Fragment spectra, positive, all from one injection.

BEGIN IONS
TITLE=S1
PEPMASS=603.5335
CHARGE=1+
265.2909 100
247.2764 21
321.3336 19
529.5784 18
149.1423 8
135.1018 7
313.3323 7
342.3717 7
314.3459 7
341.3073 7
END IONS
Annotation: Best ion formula, uncertain: C39H71O4+. A better scan would help confirm this. RT = 1034 s

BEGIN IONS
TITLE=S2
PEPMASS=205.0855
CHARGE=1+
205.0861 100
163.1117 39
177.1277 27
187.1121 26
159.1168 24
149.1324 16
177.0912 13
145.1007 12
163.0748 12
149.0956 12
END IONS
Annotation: Mass differences fit CO to 177.0912, C2H2O to 163.0748. Best ion formula, uncertain: C12H13O3+. This spectrum alone may not be enough to confirm it. RT = 1034 s

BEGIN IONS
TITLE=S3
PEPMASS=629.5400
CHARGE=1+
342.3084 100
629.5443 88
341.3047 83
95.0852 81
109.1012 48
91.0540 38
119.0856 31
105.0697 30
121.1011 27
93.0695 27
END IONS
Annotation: Best ion formula, uncertain: C41H71O4+. Class: Glycerolipids. The selected precursor is its M+2 isotope peak. Estimated probability 0.86. RT = 1043 s

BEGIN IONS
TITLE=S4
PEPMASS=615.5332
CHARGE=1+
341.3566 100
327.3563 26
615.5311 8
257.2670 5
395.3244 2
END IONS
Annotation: Best ion formula, uncertain: C40H71O4+. A better scan would help confirm this. Much of the strong signal is not assigned to this ion. RT = 1068 s

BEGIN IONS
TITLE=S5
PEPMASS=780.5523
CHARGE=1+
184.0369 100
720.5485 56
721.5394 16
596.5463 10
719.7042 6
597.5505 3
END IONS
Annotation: Likely the lipid PC 36:5 (C44H78NO8P, [M+H]+). Estimated probability 0.83. RT = 1069 s

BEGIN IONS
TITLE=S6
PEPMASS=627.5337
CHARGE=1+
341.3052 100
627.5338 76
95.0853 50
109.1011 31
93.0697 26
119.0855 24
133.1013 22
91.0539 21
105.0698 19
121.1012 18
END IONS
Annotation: Assigned ions: 341.3052 C21H41O3+, 133.1013 C10H13+, 119.0855 C9H11+, 109.1011 C8H13+, 95.0853 C7H11+, 93.0697 C7H9+. Best ion formula, uncertain: C41H71O4+. RT = 1082 s

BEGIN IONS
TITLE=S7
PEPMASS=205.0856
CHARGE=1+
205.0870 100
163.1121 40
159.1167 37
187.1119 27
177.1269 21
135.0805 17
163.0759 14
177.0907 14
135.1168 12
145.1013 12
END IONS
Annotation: Mass differences fit CO to 177.0907, C2H2O to 163.0759. Best ion formula, uncertain: C12H13O3+. This spectrum alone may not be enough to confirm it. RT = 1083 s

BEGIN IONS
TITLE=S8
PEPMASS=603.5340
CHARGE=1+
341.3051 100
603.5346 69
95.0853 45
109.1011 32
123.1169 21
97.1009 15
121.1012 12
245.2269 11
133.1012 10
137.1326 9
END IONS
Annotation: C39H71O4+; most likely C39H72O5 as [M+H-H2O]+. No structure assigned. Class: Glycerolipids. Estimated probability 0.83. RT = 1094 s

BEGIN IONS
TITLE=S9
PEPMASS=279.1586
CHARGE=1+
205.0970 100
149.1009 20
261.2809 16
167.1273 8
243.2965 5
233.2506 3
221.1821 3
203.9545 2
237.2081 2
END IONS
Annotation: Composition C16H23O4+; not identified further. A better scan would help confirm this. Much of the strong signal is not assigned to this ion. RT = 1095 s

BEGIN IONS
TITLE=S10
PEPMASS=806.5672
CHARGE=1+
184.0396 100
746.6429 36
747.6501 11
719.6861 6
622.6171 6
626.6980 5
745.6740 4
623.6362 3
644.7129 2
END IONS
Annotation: C46H81NO8P+; most likely C46H80NO8P as [M+H]+. No structure assigned. Class: Glycerophospholipids. Estimated probability 0.73. RT = 1096 s

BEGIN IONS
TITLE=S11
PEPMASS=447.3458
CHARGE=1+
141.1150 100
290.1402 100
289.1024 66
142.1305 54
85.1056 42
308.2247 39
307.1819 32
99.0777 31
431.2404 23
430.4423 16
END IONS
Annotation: Best ion formula, uncertain: C28H47O4+. Much of the strong signal is not assigned to this ion. RT = 1097 s

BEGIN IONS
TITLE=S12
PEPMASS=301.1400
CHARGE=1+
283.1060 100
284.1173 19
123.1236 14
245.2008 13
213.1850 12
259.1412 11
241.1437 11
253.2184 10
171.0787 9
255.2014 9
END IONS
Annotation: Composition C16H22NaO4+; not identified further. This ion alone may not settle the call. Much of the strong signal is not assigned to this ion. RT = 1112 s

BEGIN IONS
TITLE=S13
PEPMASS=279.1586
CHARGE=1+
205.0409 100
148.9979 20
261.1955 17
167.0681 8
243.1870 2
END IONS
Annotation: Composition C16H23O4+; not identified further. A better scan would help confirm this. Much of the strong signal is not assigned to this ion. RT = 1116 s

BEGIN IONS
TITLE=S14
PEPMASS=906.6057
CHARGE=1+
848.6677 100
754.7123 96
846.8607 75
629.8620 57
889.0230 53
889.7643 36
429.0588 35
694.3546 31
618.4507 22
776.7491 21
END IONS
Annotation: Best ion formula, uncertain: C47H89NO13P+. A better scan would help confirm this. Much of the strong signal is not assigned to this ion. RT = 1119 s

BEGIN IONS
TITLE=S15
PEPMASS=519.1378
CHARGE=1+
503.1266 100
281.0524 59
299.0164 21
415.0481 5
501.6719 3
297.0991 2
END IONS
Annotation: Reads as siloxane background ion. A better scan would help confirm this. Estimated probability 0.93. RT = 1135 s

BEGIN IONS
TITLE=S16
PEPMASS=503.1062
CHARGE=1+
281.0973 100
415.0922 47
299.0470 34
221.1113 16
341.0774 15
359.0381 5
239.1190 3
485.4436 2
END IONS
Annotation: Reads as siloxane background ion. A better scan would help confirm this. Estimated probability 0.93. RT = 1138 s

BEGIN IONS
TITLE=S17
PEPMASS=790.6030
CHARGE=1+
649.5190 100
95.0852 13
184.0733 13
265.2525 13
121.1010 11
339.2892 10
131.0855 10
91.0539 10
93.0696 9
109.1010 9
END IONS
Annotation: By mass alone: 131.0855 C10H11+, 121.1010 C9H13+, 95.0852 C7H11+. No formula scored well. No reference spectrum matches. RT = 1143 s

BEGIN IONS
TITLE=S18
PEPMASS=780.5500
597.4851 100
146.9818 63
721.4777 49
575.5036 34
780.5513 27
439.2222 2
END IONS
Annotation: Mass differences fit C3H9N to 721.4777. Main product ions: 721.4777 C39H71NaO8P+, 146.9818 C2H5NaO4P+. C42H80NNaO8P+; most likely C42H80NO8P as [M+Na]+. No structure assigned. Class: Glycerophospholipids. Estimated probability 0.83. RT = 1150 s

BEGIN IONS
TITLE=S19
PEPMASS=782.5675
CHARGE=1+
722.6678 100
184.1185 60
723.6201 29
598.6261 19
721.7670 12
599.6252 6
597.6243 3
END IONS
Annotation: Best ion formula, uncertain: C44H81NO8P+. Much of the strong signal is not assigned to this ion. RT = 1153 s

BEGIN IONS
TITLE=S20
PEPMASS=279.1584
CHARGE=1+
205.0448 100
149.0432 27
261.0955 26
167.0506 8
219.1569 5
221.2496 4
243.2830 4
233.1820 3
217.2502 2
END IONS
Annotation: Composition C16H23O4+; not identified further. A better scan would help confirm this. Much of the strong signal is not assigned to this ion. RT = 1162 s

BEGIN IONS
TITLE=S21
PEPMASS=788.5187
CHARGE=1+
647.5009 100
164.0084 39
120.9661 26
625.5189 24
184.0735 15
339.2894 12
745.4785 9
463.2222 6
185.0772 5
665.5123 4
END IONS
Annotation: Mass differences fit C2H8NO4P to 647.5009. Fragment formulas: 745.4785 C41H71NaO8P+, 625.5189 C41H69O4+, 463.2222 C23H37NaO6P+, 339.2894 C21H39O3+, 164.0084 C2H8NNaO4P+. Best ion formula, uncertain: C43H76NNaO8P+. Class: Glycerophospholipids. Estimated probability 0.84. RT = 1174 s

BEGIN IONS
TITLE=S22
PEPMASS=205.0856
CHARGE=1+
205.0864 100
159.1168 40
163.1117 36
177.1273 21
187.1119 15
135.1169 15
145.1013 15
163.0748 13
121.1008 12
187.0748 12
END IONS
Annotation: Mass differences fit H2O to 187.0748, C2H2O to 163.0748. Best ion formula, uncertain: C12H13O3+. This spectrum alone may not be enough to confirm it. RT = 1177 s

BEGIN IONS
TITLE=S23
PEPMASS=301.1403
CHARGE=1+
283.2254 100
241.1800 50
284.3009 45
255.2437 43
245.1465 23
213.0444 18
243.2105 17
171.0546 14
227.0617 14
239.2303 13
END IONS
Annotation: Composition C16H22NaO4+; not identified further. This ion alone may not settle the call. Much of the strong signal is not assigned to this ion. RT = 1179 s

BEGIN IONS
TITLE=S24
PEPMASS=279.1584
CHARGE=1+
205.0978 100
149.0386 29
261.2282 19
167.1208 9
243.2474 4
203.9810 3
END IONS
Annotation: Composition C16H23O4+; not identified further. A better scan would help confirm this. Much of the strong signal is not assigned to this ion. RT = 1192 s

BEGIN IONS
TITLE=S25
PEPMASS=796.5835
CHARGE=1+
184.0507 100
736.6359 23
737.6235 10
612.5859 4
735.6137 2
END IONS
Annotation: Best ion formula, uncertain: C45H83NO8P+. RT = 1197 s

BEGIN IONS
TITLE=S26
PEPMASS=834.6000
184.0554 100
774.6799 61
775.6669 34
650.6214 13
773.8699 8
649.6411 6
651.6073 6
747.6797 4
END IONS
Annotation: Best ion formula, uncertain: C48H85NO8P+. A better scan would help confirm this. Much of the strong signal is not assigned to this ion. RT = 1197 s

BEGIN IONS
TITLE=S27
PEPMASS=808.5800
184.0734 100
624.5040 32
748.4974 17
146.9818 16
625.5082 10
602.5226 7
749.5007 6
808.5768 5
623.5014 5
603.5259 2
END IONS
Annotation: A weak lead: PC 38:5, C46H82NO8P, [M+H]+. Estimated probability 0.56. RT = 1198 s

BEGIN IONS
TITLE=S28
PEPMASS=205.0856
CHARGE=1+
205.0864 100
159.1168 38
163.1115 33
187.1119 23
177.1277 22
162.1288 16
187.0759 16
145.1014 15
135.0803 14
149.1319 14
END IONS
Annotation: Mass differences fit H2O to 187.0759. Best ion formula, uncertain: C12H13O3+. This spectrum alone may not be enough to confirm it. RT = 1210 s

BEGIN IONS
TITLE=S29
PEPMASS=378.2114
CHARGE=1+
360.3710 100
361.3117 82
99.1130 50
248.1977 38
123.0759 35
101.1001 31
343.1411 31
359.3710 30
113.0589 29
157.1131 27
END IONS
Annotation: Best ion formula, uncertain: C17H32NO8+. Much of the strong signal is not assigned to this ion. RT = 1213 s

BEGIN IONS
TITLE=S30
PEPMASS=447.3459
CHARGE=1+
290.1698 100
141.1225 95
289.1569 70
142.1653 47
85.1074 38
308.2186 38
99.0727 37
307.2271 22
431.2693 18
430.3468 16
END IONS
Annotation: Best ion formula, uncertain: C28H47O4+. Much of the strong signal is not assigned to this ion. RT = 1213 s

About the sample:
Organism: Homo sapiens
Acquired on: LTQ Orbitrap Velos
Preparation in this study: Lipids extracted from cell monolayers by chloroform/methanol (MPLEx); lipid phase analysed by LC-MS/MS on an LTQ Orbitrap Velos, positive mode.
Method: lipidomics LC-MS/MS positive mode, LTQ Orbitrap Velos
Extract: chloroform/methanol lipid phase (MPLEx)
Treatment: Ebola virus infection
Material: hepatocarcinoma cell line cells
Time: 0 h
Study: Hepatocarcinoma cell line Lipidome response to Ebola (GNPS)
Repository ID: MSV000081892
